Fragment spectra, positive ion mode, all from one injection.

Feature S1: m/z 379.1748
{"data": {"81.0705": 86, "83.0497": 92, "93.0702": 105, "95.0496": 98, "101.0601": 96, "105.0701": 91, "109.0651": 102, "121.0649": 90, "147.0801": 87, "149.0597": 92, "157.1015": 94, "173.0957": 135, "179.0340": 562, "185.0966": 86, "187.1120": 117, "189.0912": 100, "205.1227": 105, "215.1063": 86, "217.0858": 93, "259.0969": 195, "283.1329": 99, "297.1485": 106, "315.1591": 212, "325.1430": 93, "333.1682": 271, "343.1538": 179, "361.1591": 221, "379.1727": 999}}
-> Losses from the precursor: 2 H2O to 343.1538, 3 H2O to 325.1430, CH2O2 + H2O to 315.1591. Fragments with one fitting formula: 157.1015 C12H13+, 121.0649 C8H9O+, 109.0651 C7H9O+, 105.0701 C8H9+, 101.0601 C5H9O2+, 95.0496 C6H7O+, 93.0702 C7H9+, 83.0497 C5H7O+, 81.0705 C6H9+. Formula: undetermined. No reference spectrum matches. RT 6.0 min.

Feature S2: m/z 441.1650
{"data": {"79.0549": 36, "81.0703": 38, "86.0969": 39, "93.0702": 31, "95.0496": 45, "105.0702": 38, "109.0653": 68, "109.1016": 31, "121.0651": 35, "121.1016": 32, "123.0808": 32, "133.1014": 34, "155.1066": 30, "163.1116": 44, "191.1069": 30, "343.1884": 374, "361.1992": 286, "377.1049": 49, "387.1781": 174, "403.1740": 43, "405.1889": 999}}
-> Ion C20H31ClNaO7+, likely [M+Na]+ of C20H31ClO7; structure open. (p = 0.85). RT 6.1 min.
Fragment ions: 405.1889 C20H30NaO7+; 361.1992 C19H30NaO5+; 343.1884 C19H28NaO4+; 163.1116 C11H15O+; 109.0653 C7H9O+; 95.0496 C6H7O+

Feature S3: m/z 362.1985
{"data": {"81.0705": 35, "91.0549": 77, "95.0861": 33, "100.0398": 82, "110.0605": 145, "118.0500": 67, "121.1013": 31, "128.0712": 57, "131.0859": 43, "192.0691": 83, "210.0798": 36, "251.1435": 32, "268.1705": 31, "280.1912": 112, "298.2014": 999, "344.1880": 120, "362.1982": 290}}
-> Tentative composition C20H28NO5+. RT 6.1 min.

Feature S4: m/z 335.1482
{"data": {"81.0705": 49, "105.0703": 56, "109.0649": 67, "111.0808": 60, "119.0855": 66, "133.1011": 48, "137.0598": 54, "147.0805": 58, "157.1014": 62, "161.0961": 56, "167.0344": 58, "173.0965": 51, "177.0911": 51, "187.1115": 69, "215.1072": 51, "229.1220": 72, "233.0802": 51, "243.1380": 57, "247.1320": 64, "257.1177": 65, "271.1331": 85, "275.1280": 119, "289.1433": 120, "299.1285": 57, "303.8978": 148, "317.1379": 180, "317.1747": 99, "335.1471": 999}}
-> Losses from the precursor: H2O to 317.1379, CH2O2 to 289.1433, C2H4O2 to 275.1280, CH2O2 + H2O to 271.1331. Fragments with one fitting formula: 157.1014 C12H13+, 133.1011 C10H13+, 119.0855 C9H11+, 111.0808 C7H11O+, 109.0649 C7H9O+, 105.0703 C8H9+, 81.0705 C6H9+. Formula: undetermined. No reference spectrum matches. RT 6.2 min.

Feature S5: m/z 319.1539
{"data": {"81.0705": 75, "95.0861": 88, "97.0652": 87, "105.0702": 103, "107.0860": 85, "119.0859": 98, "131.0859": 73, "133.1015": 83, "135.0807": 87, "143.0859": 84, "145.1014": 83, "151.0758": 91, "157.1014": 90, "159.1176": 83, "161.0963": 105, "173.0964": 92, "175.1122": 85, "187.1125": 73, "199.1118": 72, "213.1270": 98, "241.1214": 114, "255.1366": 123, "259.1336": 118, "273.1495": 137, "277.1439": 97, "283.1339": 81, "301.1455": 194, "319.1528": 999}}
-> Ion C18H23O5+, likely [M+H]+ of C18H22O5; structure open. (p = 0.85). RT 6.2 min.
Fragment ions: 319.1528 precursor; 283.1339 C18H19O3+; 277.1439 C16H21O4+; 273.1495 C17H21O3+; 259.1336 C16H19O3+; 213.1270 C15H17O+; 199.1118 C14H15O+; 187.1125 C13H15O+; 175.1122 C12H15O+; 173.0964 C12H13O+; 161.0963 C11H13O+; 159.1176 C12H15+; 157.1014 C12H13+; 151.0758 C9H11O2+; 145.1014 C11H13+; 143.0859 C11H11+; 135.0807 C9H11O+; 133.1015 C10H13+; 131.0859 C10H11+; 119.0859 C9H11+; 107.0860 C8H11+; 105.0702 C8H9+; 97.0652 C6H9O+; 95.0861 C7H11+; 81.0705 C6H9+

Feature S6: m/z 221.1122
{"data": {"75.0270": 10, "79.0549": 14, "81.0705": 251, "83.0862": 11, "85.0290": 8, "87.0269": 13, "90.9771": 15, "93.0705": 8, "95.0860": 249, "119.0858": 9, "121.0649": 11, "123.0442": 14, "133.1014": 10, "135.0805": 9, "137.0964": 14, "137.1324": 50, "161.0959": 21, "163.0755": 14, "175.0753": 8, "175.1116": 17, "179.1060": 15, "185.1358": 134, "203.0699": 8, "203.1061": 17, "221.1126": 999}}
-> Losses from the precursor: HCl to 185.1358. Fragments with one fitting formula: 95.0860 C7H11+, 81.0705 C6H9+, 79.0549 C6H7+. Ranked ion formulas (unconfirmed): C11H22ClS+ 0.12. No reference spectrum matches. RT 6.2 min.

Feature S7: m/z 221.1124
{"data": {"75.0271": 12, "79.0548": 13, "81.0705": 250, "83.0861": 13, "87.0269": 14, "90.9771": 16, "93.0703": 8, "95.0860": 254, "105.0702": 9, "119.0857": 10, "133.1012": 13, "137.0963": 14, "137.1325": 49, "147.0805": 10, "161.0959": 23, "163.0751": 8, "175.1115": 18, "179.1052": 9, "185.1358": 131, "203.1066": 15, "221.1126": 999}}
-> Losses from the precursor: HCl to 185.1358. Fragments with one fitting formula: 133.1012 C10H13+, 95.0860 C7H11+, 83.0861 C6H11+, 81.0705 C6H9+, 79.0548 C6H7+. Formula: undetermined. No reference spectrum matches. RT 6.3 min.

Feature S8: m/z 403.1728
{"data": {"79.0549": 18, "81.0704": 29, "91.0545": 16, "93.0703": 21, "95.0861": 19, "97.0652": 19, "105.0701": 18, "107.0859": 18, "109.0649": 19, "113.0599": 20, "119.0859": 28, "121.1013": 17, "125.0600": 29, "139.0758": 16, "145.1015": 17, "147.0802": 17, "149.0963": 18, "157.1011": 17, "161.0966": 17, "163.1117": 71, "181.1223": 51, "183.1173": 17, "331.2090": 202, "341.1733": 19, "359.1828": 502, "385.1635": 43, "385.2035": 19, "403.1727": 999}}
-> Ion C20H28NaO7+, likely [M+Na]+ of C20H28O7; structure open. (p = 0.80). RT 6.3 min.
Fragment ions: 403.1727 precursor; 385.1635 C20H26NaO6+; 359.1828 C19H28NaO5+; 181.1223 C11H17O2+; 163.1117 C11H15O+; 125.0600 C7H9O2+; 119.0859 C9H11+; 93.0703 C7H9+; 81.0704 C6H9+

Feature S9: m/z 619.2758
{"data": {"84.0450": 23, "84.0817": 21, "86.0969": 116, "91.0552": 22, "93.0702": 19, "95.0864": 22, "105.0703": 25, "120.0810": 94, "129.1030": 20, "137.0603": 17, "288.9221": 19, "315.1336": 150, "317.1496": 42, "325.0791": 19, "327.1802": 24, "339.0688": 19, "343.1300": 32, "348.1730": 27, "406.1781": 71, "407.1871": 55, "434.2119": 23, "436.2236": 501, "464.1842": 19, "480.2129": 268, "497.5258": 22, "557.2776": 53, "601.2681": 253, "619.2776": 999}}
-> Ion C33H39N4O8+, likely [M+H]+ of C33H38N4O8; structure open. Likely class: Tetrapyrroles and derivatives. (p = 0.90). RT 6.4 min.
Fragment ions: 619.2776 precursor; 601.2681 C33H37N4O7+; 557.2776 C32H37N4O5+; 480.2129 C26H30N3O6+; 436.2236 C25H30N3O4+; 434.2119 C30H28NO2+; 343.1300 C18H19N2O5+; 327.1802 C17H27O6+; 317.1496 C17H21N2O4+; 315.1336 C17H19N2O4+; 129.1030 C6H13N2O+; 120.0810 C8H10N+; 105.0703 C8H9+; 95.0864 C7H11+; 91.0552 C7H7+; 86.0969 C5H12N+; 84.0817 C5H10N+; 84.0450 C4H6NO+

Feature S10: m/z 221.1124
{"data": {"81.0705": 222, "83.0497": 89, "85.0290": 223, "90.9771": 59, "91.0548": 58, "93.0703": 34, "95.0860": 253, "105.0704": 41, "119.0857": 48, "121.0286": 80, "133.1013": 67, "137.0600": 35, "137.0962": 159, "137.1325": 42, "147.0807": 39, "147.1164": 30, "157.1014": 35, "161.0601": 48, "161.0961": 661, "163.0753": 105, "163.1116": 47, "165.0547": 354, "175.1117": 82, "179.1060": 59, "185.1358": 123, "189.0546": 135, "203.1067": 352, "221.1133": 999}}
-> Losses from the precursor: HCl to 185.1358. Fragments with one fitting formula: 157.1014 C12H13+, 133.1013 C10H13+, 119.0857 C9H11+, 105.0704 C8H9+, 95.0860 C7H11+, 93.0703 C7H9+, 91.0548 C7H7+, 85.0290 C4H5O2+, 83.0497 C5H7O+, 81.0705 C6H9+. Formula: undetermined. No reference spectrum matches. RT 6.5 min.

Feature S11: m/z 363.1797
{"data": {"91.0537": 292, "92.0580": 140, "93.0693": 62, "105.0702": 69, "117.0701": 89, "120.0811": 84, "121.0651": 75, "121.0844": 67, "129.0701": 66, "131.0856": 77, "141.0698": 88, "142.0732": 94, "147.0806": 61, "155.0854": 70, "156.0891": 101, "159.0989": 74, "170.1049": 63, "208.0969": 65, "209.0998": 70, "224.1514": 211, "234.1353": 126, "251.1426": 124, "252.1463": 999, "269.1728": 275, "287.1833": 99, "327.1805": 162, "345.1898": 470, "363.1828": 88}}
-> Tentative composition C20H27O6+. Much of the strong signal is not assigned to this ion. RT 6.5 min.

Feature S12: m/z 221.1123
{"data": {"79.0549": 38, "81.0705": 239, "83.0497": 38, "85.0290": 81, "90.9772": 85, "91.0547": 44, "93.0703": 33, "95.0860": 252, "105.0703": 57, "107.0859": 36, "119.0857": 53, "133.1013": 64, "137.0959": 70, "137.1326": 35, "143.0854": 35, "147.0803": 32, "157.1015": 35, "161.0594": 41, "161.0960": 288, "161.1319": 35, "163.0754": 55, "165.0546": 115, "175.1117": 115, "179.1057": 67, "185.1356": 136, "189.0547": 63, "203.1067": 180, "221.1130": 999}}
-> Losses from the precursor: HCl to 185.1356. Fragments with one fitting formula: 157.1015 C12H13+, 143.0854 C11H11+, 133.1013 C10H13+, 119.0857 C9H11+, 107.0859 C8H11+, 105.0703 C8H9+, 95.0860 C7H11+, 93.0703 C7H9+, 91.0547 C7H7+, 85.0290 C4H5O2+, 83.0497 C5H7O+, 81.0705 C6H9+, 79.0549 C6H7+. Formula: undetermined. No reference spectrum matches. RT 6.6 min.

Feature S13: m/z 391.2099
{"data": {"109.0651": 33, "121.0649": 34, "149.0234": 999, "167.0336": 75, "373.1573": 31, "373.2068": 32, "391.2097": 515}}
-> Tentative composition C22H31O6+. This scan alone may not settle the call. (p = 0.74). RT 6.6 min.
Fragment ions: 391.2097 precursor; 167.0336 C8H7O4+; 149.0234 C8H5O3+

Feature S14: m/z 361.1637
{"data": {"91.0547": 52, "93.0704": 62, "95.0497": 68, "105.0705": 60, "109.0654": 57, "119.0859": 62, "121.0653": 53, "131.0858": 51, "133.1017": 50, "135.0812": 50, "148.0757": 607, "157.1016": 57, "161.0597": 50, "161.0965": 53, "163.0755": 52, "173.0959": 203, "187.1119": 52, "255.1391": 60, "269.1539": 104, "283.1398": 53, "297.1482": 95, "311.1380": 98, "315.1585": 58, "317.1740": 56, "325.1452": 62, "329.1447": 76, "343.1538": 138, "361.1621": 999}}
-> Losses from the precursor: H2O to 343.1538, CH2O2 + H2O to 297.1482. Fragments with one fitting formula: 157.1016 C12H13+, 135.0812 C9H11O+, 133.1017 C10H13+, 131.0858 C10H11+, 121.0653 C8H9O+, 119.0859 C9H11+, 109.0654 C7H9O+, 105.0705 C8H9+, 95.0497 C6H7O+, 93.0704 C7H9+, 91.0547 C7H7+. Formula: undetermined. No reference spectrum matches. RT 6.7 min.

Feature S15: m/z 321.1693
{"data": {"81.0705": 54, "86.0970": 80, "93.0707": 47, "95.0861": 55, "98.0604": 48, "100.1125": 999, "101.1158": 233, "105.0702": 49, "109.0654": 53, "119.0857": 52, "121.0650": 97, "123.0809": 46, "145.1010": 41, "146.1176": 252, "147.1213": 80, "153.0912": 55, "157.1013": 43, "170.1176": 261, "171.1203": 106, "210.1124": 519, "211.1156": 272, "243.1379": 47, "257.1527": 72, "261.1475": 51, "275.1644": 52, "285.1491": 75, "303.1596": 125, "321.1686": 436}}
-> Ion formula C18H25O5+; adduct and structure open. This scan alone may not settle the call. Much of the strong signal is not assigned to this ion. RT 6.7 min.

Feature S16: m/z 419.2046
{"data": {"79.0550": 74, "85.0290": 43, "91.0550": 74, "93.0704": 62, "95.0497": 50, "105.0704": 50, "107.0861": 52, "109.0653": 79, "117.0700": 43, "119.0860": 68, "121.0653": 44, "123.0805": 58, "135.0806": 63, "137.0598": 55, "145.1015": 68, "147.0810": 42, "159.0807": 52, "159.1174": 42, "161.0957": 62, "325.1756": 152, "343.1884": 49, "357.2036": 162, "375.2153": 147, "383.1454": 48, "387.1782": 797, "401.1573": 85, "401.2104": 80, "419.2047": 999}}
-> Ion C21H32NaO7+, likely [M+Na]+ of C21H32O7; structure open. (p = 0.79). RT 6.8 min.
Fragment ions: 419.2047 precursor; 387.1782 C20H28NaO6+; 375.2153 C20H32NaO5+; 357.2036 C20H30NaO4+; 343.1884 C19H28NaO4+; 161.0957 C11H13O+; 159.1174 C12H15+; 159.0807 C11H11O+; 147.0810 C10H11O+; 145.1015 C11H13+; 137.0598 C8H9O2+; 135.0806 C9H11O+; 123.0805 C8H11O+; 121.0653 C8H9O+; 119.0860 C9H11+; 117.0700 C9H9+; 109.0653 C7H9O+; 107.0861 C8H11+; 105.0704 C8H9+; 95.0497 C6H7O+; 93.0704 C7H9+; 91.0550 C7H7+; 85.0290 C4H5O2+; 79.0550 C6H7+

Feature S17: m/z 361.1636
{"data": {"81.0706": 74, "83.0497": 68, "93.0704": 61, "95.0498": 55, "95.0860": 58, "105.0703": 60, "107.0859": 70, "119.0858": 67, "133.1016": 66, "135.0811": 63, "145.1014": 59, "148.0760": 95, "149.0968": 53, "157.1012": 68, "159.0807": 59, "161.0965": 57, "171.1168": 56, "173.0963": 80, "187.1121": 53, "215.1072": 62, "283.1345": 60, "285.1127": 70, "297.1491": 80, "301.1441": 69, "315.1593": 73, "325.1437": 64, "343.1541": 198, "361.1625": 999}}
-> Losses from the precursor: H2O to 343.1541, CH2O2 to 315.1593, C2H4O2 to 301.1441, CH2O2 + H2O to 297.1491. Fragments with one fitting formula: 171.1168 C13H15+, 157.1012 C12H13+, 149.0968 C10H13O+, 145.1014 C11H13+, 135.0811 C9H11O+, 133.1016 C10H13+, 119.0858 C9H11+, 107.0859 C8H11+, 105.0703 C8H9+, 95.0860 C7H11+, 95.0498 C6H7O+, 93.0704 C7H9+, 83.0497 C5H7O+, 81.0706 C6H9+. Formula: undetermined. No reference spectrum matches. RT 6.8 min.

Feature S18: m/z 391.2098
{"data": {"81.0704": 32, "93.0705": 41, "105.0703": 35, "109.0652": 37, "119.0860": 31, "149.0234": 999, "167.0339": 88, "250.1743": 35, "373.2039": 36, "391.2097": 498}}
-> Tentative composition C22H31O6+. This scan alone may not settle the call. (p = 0.74). RT 6.8 min.
Fragment ions: 391.2097 precursor; 167.0339 C8H7O4+; 149.0234 C8H5O3+; 93.0705 C7H9+

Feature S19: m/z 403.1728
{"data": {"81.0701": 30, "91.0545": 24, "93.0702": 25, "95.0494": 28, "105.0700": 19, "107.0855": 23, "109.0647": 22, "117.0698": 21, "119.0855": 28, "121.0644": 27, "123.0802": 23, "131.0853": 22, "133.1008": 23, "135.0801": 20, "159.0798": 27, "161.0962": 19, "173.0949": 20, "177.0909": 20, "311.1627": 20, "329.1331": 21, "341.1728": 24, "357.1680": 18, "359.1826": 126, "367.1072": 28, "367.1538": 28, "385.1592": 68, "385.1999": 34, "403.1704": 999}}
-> Losses from the precursor: CO2 to 359.1826, CH2O2 to 357.1680. Fragments with one fitting formula: 133.1008 C10H13+, 131.0853 C10H11+, 119.0855 C9H11+, 117.0698 C9H9+, 109.0647 C7H9O+, 107.0855 C8H11+, 105.0700 C8H9+, 95.0494 C6H7O+, 93.0702 C7H9+, 91.0545 C7H7+, 81.0701 C6H9+. Formula: undetermined. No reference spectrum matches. RT 6.8 min.

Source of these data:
Source given for the study: environmental samples
MS platform: Q Exactive
Method: IODA acquisition, positive mode
Material: seawater dissolved organic matter
Dataset: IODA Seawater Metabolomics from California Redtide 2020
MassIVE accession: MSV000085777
